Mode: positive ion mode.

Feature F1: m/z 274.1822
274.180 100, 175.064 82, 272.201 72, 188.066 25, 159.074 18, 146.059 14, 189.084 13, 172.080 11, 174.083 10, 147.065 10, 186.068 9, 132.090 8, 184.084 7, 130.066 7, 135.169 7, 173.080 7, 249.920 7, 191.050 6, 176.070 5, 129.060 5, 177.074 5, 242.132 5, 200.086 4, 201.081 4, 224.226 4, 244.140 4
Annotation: Tentative composition C17H24NO2+. This scan alone may not settle the call. Elutes at 470 s.

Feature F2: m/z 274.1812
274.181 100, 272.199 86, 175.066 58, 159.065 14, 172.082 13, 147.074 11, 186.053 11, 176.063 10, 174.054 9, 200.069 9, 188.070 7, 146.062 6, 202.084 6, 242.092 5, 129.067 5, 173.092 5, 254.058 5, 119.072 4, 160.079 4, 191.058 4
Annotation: Tentative composition C17H24NO2+. This scan alone may not settle the call. Some main peaks are unassigned, so the spectrum may be mixed. Elutes at 467 s.

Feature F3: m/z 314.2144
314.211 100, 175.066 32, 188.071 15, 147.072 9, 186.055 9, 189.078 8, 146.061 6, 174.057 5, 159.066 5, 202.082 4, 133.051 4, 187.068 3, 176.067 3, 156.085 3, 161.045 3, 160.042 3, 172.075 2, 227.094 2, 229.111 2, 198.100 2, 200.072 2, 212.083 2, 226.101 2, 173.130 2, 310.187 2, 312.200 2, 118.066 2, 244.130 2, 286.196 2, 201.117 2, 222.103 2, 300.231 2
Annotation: Tentative composition C20H28NO2+. This scan alone may not settle the call. Elutes at 469 s.

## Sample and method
Sample origin: Pseudomonas aeruginosa
Instrument: microTOF LC
Strain: PA14
Genotype: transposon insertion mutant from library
Extract: ethyl acetate/methanol
Title: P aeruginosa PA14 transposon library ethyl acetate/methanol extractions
